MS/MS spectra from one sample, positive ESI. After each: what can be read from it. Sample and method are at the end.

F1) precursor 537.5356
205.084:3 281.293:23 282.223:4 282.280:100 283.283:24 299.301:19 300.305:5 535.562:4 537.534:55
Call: C34H69N2O2+; most likely C34H68N2O2 as [M+H]+. No structure assigned. This scan alone may not settle the call. Retention time: 10.4 min.
Chance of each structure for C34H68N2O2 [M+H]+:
  N-[2-(hexadecanoylamino)ethyl]hexadecanamide, CCCCCCCCCCCCCCCC(=O)NCCNC(=O)CCCCCCCCCCCCCCC, p=0.45
  none of these, p=0.55

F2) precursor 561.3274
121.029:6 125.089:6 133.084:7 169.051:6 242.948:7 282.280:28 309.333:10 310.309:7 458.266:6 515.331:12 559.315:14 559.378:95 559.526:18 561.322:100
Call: Ion formula probably C28H49O11+. This spectrum alone may not be enough to confirm it. Retention time: 9.6 min.

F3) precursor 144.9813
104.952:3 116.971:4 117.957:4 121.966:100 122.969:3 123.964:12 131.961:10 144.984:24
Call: Reads as inorganic or metal-containing ion. Retention time: 10.2 min.

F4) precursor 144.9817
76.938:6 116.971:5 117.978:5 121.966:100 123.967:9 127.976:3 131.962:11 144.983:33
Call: Reads as inorganic or metal-containing ion. Retention time: 10.2 min.

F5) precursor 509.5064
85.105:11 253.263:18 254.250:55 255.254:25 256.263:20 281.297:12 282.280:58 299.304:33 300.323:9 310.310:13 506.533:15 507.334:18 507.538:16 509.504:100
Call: Ion formula probably C32H65N2O2+. This scan alone may not settle the call. Retention time: 9.7 min.

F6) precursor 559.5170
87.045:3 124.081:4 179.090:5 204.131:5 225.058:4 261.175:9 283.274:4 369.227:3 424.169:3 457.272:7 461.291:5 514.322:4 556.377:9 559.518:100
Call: Ion formula probably C34H68N2NaO2+. This ion alone may not settle the call. Retention time: 10.4 min.

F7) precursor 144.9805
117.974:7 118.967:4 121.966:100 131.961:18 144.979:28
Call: Ion formula probably C2H7ClO3P+. This scan alone may not settle the call. Some main peaks are unassigned, so the spectrum may be mixed. Retention time: 9.9 min.

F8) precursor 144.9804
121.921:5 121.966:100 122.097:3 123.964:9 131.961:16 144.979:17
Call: Reads as inorganic or metal-containing ion. Retention time: 10.3 min.

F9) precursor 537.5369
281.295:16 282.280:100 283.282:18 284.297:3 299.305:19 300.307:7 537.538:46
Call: C34H69N2O2+; most likely C34H68N2O2 as [M+H]+. No structure assigned. This scan alone may not settle the call. Retention time: 10.4 min.
Chance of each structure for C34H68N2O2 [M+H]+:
  N-[2-(hexadecanoylamino)ethyl]hexadecanamide, CCCCCCCCCCCCCCCC(=O)NCCNC(=O)CCCCCCCCCCCCCCC, p=0.45
  none of these, p=0.55

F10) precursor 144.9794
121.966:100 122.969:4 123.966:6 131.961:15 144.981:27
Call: Reads as inorganic or metal-containing ion. Retention time: 10.5 min.

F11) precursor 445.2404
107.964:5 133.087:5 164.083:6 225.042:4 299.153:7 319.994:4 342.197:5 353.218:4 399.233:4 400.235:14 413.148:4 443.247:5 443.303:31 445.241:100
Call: Ion formula probably C27H30FN4O+. This scan alone may not settle the call. Retention time: 9.7 min.

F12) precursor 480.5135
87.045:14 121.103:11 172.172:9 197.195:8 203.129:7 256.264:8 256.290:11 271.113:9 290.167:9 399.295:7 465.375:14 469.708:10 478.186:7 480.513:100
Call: Ion formula probably C32H66NO+. This scan alone may not settle the call. Retention time: 9.4 min.

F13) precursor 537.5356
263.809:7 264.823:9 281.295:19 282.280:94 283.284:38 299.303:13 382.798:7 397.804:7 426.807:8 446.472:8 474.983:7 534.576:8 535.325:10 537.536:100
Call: C34H69N2O2+; most likely C34H68N2O2 as [M+H]+. No structure assigned. Retention time: 10.4 min.
Chance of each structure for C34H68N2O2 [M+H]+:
  N-[2-(hexadecanoylamino)ethyl]hexadecanamide, CCCCCCCCCCCCCCCC(=O)NCCNC(=O)CCCCCCCCCCCCCCC, p=0.31
  2-hexyl-N-[2-(2-hexyldecanoylamino)ethyl]decanamide, CCCCCCCCC(CCCCCC)C(=O)NCCNC(=O)C(CCCCCC)CCCCCCCC, p=0.05
  none of these, p=0.64

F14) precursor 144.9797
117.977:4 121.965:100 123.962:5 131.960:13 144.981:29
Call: Reads as inorganic or metal-containing ion. Retention time: 10.4 min.

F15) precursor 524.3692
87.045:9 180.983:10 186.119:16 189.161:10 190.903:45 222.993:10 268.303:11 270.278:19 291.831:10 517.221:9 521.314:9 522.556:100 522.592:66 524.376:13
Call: Small ions: 87.045 C4H7O2+. Formula: undetermined. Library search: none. Retention time: 9.8 min.

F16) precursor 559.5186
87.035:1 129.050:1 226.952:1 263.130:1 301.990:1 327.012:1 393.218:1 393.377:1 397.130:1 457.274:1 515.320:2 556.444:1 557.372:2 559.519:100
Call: Ion formula probably C34H68N2NaO2+. This ion alone may not settle the call. Retention time: 10.4 min.

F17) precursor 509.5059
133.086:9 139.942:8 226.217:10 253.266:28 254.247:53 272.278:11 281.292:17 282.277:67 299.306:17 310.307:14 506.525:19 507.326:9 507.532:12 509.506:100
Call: Ion formula probably C32H65N2O2+. This scan alone may not settle the call. Retention time: 9.7 min.

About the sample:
Mass spectrometer: maXis
Study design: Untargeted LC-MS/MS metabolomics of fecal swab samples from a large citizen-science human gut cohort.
Run type: blank
Data set: AmericanGut3K dataset
